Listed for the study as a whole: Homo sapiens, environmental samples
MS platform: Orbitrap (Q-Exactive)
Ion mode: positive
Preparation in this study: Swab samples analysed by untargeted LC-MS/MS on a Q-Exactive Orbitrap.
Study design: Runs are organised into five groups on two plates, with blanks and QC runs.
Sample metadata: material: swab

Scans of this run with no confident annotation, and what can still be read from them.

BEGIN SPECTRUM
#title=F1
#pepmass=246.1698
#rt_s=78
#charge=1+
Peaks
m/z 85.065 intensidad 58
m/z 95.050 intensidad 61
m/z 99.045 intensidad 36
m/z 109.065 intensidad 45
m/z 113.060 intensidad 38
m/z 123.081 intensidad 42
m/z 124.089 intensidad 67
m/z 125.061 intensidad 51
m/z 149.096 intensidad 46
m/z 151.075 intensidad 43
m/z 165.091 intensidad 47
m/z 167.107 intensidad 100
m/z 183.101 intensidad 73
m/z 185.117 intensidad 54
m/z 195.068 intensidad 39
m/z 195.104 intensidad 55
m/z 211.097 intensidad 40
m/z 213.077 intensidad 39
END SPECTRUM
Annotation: Tentative composition C12H24NO4+.
Fragment ions: m/z 85.065 C5H9O+; m/z 95.050 C6H7O+; m/z 109.065 C7H9O+; m/z 113.060 C6H9O2+; m/z 151.075 C9H11O2+ (loss of C3H13NO2); m/z 165.091 C10H13O2+ (loss of C2H11NO2); m/z 167.107 C10H15O2+ (loss of C2H9NO2); m/z 183.101 C10H15O3+ (loss of C2H9NO); m/z 185.117 C10H17O3+ (loss of C2H7NO)

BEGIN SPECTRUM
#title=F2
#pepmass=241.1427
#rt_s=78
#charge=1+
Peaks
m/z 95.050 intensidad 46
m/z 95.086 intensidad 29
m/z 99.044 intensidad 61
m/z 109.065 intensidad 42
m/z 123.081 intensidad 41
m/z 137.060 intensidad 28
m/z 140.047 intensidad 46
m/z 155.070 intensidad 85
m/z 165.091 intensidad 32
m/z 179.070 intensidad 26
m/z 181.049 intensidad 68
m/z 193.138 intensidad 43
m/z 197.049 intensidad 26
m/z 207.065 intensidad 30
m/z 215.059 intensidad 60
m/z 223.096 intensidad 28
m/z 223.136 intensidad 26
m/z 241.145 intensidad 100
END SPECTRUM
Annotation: Tentative composition C13H21O4+. This scan alone may not settle the call.

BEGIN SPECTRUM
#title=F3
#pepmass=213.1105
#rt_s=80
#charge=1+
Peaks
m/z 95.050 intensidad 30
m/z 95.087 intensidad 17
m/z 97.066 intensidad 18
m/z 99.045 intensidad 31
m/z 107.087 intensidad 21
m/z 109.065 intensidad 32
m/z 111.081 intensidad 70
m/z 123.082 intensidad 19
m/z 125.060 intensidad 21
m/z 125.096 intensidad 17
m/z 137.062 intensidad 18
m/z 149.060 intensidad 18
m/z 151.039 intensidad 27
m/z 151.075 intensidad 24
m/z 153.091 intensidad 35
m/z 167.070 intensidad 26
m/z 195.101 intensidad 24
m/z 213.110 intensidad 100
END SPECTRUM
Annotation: Neutral losses: H2O to 195.101. Low-mass fragments fit 125.060 C7H9O2+, 111.081 C7H11O+, 109.065 C7H9O+. No confident formula. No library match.

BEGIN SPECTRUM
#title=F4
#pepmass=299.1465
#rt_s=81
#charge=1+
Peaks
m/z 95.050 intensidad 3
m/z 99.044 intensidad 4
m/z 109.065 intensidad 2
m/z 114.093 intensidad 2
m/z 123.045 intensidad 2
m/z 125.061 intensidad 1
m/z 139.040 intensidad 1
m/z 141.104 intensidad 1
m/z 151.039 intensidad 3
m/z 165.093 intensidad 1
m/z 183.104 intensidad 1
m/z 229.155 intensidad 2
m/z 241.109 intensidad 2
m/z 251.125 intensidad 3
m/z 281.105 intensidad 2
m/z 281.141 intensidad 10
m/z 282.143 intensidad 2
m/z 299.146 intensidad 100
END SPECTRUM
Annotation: Tentative composition C13H24NaO6+. This scan alone may not settle the call.

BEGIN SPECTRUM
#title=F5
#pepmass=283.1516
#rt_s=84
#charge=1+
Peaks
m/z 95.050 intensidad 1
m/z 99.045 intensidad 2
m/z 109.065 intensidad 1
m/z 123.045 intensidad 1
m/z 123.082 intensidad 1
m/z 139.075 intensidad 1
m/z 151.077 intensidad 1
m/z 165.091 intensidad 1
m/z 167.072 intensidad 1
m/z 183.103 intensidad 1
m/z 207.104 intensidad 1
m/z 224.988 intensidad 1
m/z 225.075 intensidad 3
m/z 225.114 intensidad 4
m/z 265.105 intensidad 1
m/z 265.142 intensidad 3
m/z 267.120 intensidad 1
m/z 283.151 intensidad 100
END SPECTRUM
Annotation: Tentative composition C13H24NaO5+.

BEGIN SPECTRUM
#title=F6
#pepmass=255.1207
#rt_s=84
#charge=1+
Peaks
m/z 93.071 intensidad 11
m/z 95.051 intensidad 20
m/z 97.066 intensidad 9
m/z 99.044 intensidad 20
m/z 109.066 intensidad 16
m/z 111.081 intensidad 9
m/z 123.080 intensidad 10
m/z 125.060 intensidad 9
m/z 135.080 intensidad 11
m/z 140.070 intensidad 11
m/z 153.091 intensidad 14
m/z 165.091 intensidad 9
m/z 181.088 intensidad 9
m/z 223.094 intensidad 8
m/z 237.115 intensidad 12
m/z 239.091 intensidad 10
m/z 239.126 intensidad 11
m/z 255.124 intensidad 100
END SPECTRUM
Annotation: Neutral losses: CH4O to 223.094. Low-mass fragments fit 111.081 C7H11O+, 99.044 C5H7O2+. No confident formula. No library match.

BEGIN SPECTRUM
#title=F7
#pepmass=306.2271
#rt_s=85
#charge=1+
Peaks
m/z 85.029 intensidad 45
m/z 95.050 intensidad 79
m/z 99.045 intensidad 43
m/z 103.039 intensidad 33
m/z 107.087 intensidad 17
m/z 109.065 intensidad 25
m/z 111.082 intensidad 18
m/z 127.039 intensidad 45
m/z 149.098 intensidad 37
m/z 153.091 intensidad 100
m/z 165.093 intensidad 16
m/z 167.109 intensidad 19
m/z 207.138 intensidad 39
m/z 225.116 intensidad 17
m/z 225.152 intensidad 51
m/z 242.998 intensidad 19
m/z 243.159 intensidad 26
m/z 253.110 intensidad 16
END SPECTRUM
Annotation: Tentative composition C15H32NO5+.
Fragment ions: m/z 85.029 C4H5O2+; m/z 95.050 C6H7O+; m/z 99.045 C5H7O2+; m/z 103.039 C4H7O3+; m/z 109.065 C7H9O+; m/z 127.039 C6H7O3+; m/z 207.138 C13H19O2+ (loss of C2H13NO3); m/z 243.159 C13H23O4+ (loss of C2H9NO)

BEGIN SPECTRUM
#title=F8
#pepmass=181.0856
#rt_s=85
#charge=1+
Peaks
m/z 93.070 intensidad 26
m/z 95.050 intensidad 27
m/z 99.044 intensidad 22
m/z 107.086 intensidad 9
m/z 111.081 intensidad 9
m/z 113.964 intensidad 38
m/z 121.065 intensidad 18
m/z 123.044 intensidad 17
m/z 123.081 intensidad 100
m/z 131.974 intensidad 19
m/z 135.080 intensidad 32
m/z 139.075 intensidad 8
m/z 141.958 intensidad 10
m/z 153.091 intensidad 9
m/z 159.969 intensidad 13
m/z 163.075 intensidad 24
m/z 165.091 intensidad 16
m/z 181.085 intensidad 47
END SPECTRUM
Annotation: Tentative composition C10H13O3+.
Fragment ions: m/z 93.070 C7H9+ (loss of C3H4O3); m/z 95.050 C6H7O+ (loss of C4H6O2); m/z 99.044 C5H7O2+ (loss of C5H6O); m/z 107.086 C8H11+ (loss of C2H2O3); m/z 111.081 C7H11O+ (loss of C3H2O2); m/z 121.065 C8H9O+ (loss of C2H4O2); m/z 123.044 C7H7O2+ (loss of C3H6O); m/z 139.075 C8H11O2+ (loss of C2H2O); m/z 163.075 C10H11O2+ (loss of H2O); m/z 181.085 C10H13O3+ (precursor)

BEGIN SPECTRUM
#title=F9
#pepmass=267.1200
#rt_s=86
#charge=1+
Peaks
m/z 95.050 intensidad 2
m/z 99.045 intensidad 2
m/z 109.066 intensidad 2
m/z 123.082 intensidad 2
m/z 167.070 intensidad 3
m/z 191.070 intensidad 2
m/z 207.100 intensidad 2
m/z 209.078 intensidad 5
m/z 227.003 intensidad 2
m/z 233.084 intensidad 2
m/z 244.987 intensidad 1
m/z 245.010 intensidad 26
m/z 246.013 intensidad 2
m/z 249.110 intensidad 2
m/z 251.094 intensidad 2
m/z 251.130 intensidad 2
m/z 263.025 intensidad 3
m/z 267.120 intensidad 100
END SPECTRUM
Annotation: Tentative composition C12H20NaO5+. This scan alone may not settle the call.

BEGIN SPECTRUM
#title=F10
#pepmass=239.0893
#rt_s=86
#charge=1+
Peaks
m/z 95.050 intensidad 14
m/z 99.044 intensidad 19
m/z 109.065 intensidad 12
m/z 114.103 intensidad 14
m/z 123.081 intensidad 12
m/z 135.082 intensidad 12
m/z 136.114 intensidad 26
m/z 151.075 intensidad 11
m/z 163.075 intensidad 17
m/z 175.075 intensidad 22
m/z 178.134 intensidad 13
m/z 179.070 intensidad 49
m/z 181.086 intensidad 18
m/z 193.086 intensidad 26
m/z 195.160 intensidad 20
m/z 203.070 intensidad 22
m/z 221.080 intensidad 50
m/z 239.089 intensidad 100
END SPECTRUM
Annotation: Tentative composition C10H16NaO5+. This scan alone may not settle the call.

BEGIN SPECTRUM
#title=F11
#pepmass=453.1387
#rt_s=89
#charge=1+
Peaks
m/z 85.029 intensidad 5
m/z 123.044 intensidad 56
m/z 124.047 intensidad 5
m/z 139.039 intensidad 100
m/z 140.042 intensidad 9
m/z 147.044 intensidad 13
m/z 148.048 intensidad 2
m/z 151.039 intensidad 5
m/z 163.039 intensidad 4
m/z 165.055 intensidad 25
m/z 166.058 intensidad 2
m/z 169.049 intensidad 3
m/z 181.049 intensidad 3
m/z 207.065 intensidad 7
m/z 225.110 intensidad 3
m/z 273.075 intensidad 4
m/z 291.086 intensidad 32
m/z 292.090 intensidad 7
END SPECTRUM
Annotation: [M+H]+ of C21H24O11; a weak lead is Catechin 7-O-glucopyranoside, OCC1OC(Oc2cc(O)c3c(c2)OC(c2ccc(O)c(O)c2)C(O)C3)C(O)C(O)C1O or something close to it. Class: Flavonoids.
Fragment ions: m/z 85.029 C4H5O2+; m/z 123.044 C7H7O2+; m/z 139.039 C7H7O3+; m/z 147.044 C9H7O2+; m/z 151.039 C8H7O3+; m/z 165.055 C9H9O3+; m/z 207.065 C11H11O4+; m/z 291.086 C15H15O6+
Chance of each structure for C21H24O11 [M+H]+: Catechin 7-O-glucopyranoside, OCC1OC(Oc2cc(O)c3c(c2)OC(c2ccc(O)c(O)c2)C(O)C3)C(O)C(O)C1O (0.50); Catechin-5-O-glucoside, OCC1OC(Oc2cc(O)cc3c2CC(O)C(c2ccc(O)c(O)c2)O3)C(O)C(O)C1O (0.17); Catechin 4'-O-glucopyranoside, OCC1OC(Oc2ccc(C3Oc4cc(O)cc(O)c4CC3O)cc2O)C(O)C(O)C1O (0.07); Catechin 3'-glucoside, OCC1OC(Oc2cc(C3Oc4cc(O)cc(O)c4CC3O)ccc2O)C(O)C(O)C1O (0.05); not listed (0.21)

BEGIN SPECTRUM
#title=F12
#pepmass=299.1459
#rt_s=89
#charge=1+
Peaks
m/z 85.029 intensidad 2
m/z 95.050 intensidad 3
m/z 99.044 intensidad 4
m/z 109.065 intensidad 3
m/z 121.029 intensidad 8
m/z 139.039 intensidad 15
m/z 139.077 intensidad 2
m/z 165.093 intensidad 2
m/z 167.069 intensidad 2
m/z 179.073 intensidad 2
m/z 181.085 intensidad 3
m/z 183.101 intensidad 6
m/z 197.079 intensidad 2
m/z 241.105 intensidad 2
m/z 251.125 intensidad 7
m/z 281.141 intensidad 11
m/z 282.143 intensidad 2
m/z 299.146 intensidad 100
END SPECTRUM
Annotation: C13H24NaO6+; most likely C13H24O6 as [M+Na]+. No structure assigned. This scan alone may not settle the call.
Fragment ions: m/z 85.029 C4H5O2+; m/z 95.050 C6H7O+; m/z 99.044 C5H7O2+; m/z 109.065 C7H9O+; m/z 121.029 C7H5O2+; m/z 139.039 C7H7O3+; m/z 181.085 C10H13O3+; m/z 183.101 C10H15O3+; m/z 197.079 C8H14NaO4+; m/z 241.105 C10H18NaO5+ (loss of C3H6O); m/z 251.125 C12H20NaO4+ (loss of CH4O2); m/z 299.146 C13H24NaO6+ (precursor)

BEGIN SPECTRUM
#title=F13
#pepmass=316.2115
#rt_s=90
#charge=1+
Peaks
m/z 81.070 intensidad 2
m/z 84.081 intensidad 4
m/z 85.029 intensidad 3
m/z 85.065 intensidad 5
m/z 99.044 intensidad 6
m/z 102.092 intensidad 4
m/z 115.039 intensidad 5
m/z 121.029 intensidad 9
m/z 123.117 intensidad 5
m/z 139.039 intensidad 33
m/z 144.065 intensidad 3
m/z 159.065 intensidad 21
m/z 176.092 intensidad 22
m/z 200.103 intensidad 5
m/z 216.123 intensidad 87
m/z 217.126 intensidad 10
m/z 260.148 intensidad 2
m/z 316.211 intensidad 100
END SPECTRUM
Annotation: C16H30NO5+; most likely C16H29NO5 as [M+H]+. No structure assigned.
Fragment ions: m/z 84.081 C5H10N+; m/z 85.065 C5H9O+; m/z 99.044 C5H7O2+; m/z 102.092 C5H12NO+; m/z 115.039 C5H7O3+; m/z 121.029 C7H5O2+; m/z 123.117 C9H15+; m/z 139.039 C7H7O3+; m/z 159.065 C7H11O4+; m/z 176.092 C7H14NO4+; m/z 216.123 C10H18NO4+; m/z 316.211 C16H30NO5+ (precursor)
Chance of each structure for C16H29NO5 [M+H]+: COC(=O)CCC(=O)OCCN1C(C)(C)CC(O)CC1(C)C (0.42); not listed (0.58)

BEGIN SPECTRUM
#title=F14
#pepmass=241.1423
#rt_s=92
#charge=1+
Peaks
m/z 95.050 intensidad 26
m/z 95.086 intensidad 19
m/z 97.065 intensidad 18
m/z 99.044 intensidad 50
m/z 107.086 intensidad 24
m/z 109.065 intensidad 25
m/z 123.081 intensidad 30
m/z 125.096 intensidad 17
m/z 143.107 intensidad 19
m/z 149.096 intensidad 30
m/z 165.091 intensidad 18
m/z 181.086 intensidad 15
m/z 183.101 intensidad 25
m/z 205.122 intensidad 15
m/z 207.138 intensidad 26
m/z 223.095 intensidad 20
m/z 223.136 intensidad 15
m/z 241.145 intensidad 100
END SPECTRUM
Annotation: The ion is C13H21O4+. This scan alone may not settle the call.
Fragment ions: m/z 95.050 C6H7O+; m/z 95.086 C7H11+; m/z 97.065 C6H9O+; m/z 99.044 C5H7O2+; m/z 107.086 C8H11+; m/z 109.065 C7H9O+; m/z 143.107 C8H15O2+ (loss of C5H6O2); m/z 165.091 C10H13O2+ (loss of C3H8O2); m/z 181.086 C10H13O3+ (loss of C3H8O); m/z 183.101 C10H15O3+ (loss of C3H6O); m/z 205.122 C13H17O2+ (loss of 2 H2O); m/z 241.145 C13H21O4+ (precursor)
Chance of each structure for C13H20O4 [M+H]+: tridecane-2,5,8,11-tetrone, CCC(=O)CCC(=O)CCC(=O)CCC(C)=O (0.09); tridecane-2,5,8,12-tetrone, CC(=O)CCCC(=O)CCC(=O)CCC(C)=O (0.05); tridecane-2,5,9,12-tetrone, CC(=O)CCC(=O)CCCC(=O)CCC(C)=O (0.05); not listed (0.81)

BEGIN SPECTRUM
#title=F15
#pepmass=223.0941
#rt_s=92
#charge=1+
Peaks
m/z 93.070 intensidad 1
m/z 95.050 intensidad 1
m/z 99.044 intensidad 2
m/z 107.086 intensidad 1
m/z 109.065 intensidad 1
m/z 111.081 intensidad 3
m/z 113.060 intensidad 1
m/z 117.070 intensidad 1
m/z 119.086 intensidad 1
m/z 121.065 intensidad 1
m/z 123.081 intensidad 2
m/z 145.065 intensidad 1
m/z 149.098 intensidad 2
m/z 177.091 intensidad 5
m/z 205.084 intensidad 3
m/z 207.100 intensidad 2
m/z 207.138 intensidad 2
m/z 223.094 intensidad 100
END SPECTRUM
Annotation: Tentative composition C10H16NaO4+.
Fragment ions: m/z 93.070 C7H9+; m/z 95.050 C6H7O+; m/z 99.044 C5H7O2+; m/z 107.086 C8H11+; m/z 109.065 C7H9O+; m/z 111.081 C7H11O+; m/z 113.060 C6H9O2+; m/z 117.070 C9H9+; m/z 119.086 C9H11+; m/z 121.065 C8H9O+; m/z 145.065 C10H9O+ (loss of H7NaO3); m/z 205.084 C10H14NaO3+ (loss of H2O); m/z 223.094 C10H16NaO4+ (precursor)

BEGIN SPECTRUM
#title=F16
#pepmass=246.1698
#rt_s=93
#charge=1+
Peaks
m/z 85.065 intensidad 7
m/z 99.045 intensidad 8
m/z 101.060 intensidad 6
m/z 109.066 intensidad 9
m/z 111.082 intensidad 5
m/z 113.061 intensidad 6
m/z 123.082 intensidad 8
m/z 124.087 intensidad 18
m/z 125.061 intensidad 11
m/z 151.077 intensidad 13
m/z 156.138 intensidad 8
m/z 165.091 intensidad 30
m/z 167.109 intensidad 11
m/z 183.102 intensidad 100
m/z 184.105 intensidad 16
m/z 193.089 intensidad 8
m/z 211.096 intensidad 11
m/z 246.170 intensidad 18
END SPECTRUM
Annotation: C12H24NO4+; most likely C12H20O4 as [M+NH4]+. No structure assigned. This scan alone may not settle the call.
Fragment ions: m/z 85.065 C5H9O+; m/z 101.060 C5H9O2+; m/z 156.138 C9H18NO+ (loss of C3H6O3); m/z 165.091 C10H13O2+ (loss of C2H11NO2); m/z 183.102 C10H15O3+ (loss of C2H9NO); m/z 246.170 C12H24NO4+ (precursor)

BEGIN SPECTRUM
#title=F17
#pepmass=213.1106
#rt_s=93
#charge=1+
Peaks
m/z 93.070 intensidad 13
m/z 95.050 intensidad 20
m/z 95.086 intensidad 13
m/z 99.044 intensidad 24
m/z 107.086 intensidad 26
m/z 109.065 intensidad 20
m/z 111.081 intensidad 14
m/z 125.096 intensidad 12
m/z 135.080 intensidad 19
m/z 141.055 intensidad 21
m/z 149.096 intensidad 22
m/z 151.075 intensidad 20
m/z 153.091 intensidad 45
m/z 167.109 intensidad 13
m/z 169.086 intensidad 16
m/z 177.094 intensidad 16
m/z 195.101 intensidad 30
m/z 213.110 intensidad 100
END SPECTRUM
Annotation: Neutral losses: H2O to 195.101. Low-mass fragments fit 141.055 C7H9O3+, 111.081 C7H11O+, 109.065 C7H9O+, 107.086 C8H11+, 99.044 C5H7O2+, 95.086 C7H11+, 95.050 C6H7O+, 93.070 C7H9+. No confident formula. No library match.

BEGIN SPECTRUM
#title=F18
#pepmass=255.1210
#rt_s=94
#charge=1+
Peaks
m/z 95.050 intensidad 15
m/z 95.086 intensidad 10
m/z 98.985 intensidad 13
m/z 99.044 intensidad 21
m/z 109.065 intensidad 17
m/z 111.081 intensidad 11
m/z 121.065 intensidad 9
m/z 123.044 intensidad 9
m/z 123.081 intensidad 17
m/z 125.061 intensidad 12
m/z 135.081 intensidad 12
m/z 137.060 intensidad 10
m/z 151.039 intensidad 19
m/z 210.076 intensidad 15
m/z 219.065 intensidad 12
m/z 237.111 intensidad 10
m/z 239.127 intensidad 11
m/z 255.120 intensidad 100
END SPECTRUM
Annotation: Tentative composition C11H20NaO5+. This ion alone may not settle the call.
Fragment ions: m/z 95.050 C6H7O+; m/z 95.086 C7H11+; m/z 99.044 C5H7O2+; m/z 109.065 C7H9O+; m/z 111.081 C7H11O+; m/z 121.065 C8H9O+; m/z 123.044 C7H7O2+; m/z 137.060 C8H9O2+; m/z 237.111 C11H18NaO4+ (loss of H2O); m/z 255.120 C11H20NaO5+ (precursor)

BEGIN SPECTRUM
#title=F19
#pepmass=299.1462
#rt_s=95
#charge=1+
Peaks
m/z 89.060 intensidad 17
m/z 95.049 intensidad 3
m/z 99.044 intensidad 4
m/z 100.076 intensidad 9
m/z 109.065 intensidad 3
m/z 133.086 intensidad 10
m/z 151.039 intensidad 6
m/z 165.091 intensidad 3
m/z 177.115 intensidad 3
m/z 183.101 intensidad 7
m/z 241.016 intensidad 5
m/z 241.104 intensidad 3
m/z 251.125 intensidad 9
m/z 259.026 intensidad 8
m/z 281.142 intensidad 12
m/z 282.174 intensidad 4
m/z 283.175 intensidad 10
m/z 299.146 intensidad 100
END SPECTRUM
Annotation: C13H24NaO6+; most likely C13H24O6 as [M+Na]+. No structure assigned. This scan alone may not settle the call.
Fragment ions: m/z 89.060 C4H9O2+; m/z 95.049 C6H7O+; m/z 99.044 C5H7O2+; m/z 109.065 C7H9O+; m/z 133.086 C6H13O3+; m/z 151.039 C8H7O3+; m/z 165.091 C10H13O2+; m/z 183.101 C10H15O3+; m/z 241.104 C10H18NaO5+ (loss of C3H6O); m/z 251.125 C12H20NaO4+ (loss of CH4O2); m/z 299.146 C13H24NaO6+ (precursor)

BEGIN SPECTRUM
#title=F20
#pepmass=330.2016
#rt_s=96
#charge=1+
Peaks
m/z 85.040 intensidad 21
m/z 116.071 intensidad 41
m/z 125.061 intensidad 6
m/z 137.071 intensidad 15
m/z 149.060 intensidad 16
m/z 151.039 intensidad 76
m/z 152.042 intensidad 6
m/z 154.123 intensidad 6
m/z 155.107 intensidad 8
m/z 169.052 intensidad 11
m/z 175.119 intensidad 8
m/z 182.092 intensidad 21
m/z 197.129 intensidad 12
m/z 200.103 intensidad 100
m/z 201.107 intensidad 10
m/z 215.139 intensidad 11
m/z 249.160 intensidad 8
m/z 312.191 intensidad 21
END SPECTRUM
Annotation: Tentative composition C15H28N3O5+. This scan alone may not settle the call.
Fragment ions: m/z 85.040 C3H5N2O+; m/z 116.071 C5H10NO2+; m/z 137.071 C7H9N2O+; m/z 149.060 C9H9O2+; m/z 151.039 C8H7O3+; m/z 154.123 C9H16NO+; m/z 155.107 C9H15O2+; m/z 169.052 C11H7NO+•; m/z 182.092 C8H12N3O2+; m/z 197.129 C10H17N2O2+; m/z 200.103 C8H14N3O3+; m/z 215.139 C10H19N2O3+; m/z 249.160 C14H21N2O2+ (loss of CH7NO3); m/z 312.191 C15H26N3O4+ (loss of H2O)

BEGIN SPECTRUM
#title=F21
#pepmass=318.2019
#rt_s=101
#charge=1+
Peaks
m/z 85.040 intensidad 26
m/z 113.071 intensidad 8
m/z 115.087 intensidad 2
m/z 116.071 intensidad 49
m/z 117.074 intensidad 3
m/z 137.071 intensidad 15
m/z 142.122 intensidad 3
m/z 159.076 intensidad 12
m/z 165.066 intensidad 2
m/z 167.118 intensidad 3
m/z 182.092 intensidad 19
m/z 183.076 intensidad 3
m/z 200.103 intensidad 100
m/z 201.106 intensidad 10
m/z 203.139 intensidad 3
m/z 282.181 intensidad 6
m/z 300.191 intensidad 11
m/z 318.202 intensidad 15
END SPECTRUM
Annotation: Tentative composition C14H28N3O5+.
Fragment ions: m/z 85.040 C3H5N2O+; m/z 113.071 C5H9N2O+; m/z 116.071 C5H10NO2+; m/z 137.071 C7H9N2O+; m/z 159.076 C6H11N2O3+; m/z 200.103 C8H14N3O3+; m/z 282.181 C14H24N3O3+ (loss of 2 H2O); m/z 300.191 C14H26N3O4+ (loss of H2O); m/z 318.202 C14H28N3O5+ (precursor)

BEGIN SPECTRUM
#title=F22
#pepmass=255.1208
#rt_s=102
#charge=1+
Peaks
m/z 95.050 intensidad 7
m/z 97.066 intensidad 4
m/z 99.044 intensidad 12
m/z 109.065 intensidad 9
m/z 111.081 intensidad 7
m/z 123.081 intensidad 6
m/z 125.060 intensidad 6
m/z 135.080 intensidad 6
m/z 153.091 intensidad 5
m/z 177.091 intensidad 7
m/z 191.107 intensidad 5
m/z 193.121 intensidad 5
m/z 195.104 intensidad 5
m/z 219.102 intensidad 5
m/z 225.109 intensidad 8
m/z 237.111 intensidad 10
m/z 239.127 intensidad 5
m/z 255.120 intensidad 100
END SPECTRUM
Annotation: Tentative composition C11H20NaO5+. This ion alone may not settle the call.
Fragment ions: m/z 95.050 C6H7O+; m/z 99.044 C5H7O2+; m/z 109.065 C7H9O+; m/z 111.081 C7H11O+; m/z 125.060 C7H9O2+; m/z 177.091 C11H13O2+ (loss of H7NaO3); m/z 225.109 C10H18NaO4+ (loss of CH2O); m/z 255.120 C11H20NaO5+ (precursor)

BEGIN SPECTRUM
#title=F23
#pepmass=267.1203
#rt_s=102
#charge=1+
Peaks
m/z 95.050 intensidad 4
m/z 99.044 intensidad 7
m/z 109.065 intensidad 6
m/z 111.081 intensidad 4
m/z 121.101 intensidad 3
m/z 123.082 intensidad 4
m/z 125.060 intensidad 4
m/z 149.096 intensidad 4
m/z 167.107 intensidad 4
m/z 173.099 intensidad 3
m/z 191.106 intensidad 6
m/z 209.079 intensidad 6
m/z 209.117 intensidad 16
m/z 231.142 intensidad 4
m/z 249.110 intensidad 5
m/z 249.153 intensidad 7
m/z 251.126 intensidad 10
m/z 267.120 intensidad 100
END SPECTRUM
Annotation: C12H20NaO5+; most likely C12H20O5 as [M+Na]+. No structure assigned.
Fragment ions: m/z 95.050 C6H7O+; m/z 99.044 C5H7O2+; m/z 109.065 C7H9O+; m/z 111.081 C7H11O+; m/z 125.060 C7H9O2+; m/z 167.107 C10H15O2+; m/z 191.106 C12H15O2+ (loss of H5NaO3); m/z 209.079 C9H14NaO4+ (loss of C3H6O); m/z 209.117 C12H17O3+ (loss of H3NaO2); m/z 249.110 C12H18NaO4+ (loss of H2O); m/z 267.120 C12H20NaO5+ (precursor)

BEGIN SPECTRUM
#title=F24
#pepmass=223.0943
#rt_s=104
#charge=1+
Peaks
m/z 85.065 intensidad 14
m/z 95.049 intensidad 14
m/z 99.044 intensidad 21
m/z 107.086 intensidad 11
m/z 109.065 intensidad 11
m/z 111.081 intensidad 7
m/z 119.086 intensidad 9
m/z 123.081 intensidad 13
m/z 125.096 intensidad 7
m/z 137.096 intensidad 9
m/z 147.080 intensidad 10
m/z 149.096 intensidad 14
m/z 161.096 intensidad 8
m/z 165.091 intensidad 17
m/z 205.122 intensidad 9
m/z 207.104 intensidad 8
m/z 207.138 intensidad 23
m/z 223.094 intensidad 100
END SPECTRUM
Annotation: Tentative composition C10H16NaO4+.
Fragment ions: m/z 85.065 C5H9O+; m/z 95.049 C6H7O+; m/z 99.044 C5H7O2+; m/z 107.086 C8H11+; m/z 109.065 C7H9O+; m/z 111.081 C7H11O+; m/z 119.086 C9H11+; m/z 137.096 C9H13O+ (loss of CH3NaO3); m/z 147.080 C10H11O+ (loss of H5NaO3); m/z 165.091 C10H13O2+ (loss of H3NaO2); m/z 223.094 C10H16NaO4+ (precursor)

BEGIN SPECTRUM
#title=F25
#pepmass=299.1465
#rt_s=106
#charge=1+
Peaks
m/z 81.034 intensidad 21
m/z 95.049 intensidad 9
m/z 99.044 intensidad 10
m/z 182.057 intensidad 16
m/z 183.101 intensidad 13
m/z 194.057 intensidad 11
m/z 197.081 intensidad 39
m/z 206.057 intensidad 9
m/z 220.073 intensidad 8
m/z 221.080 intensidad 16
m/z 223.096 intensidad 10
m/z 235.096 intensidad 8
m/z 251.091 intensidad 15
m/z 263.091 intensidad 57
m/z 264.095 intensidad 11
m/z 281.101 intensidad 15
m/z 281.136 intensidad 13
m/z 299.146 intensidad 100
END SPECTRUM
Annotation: Neutral losses: H2O to 281.136. Low-mass fragments fit 99.044 C5H7O2+, 95.049 C6H7O+, 81.034 C5H5O+. No confident formula. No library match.
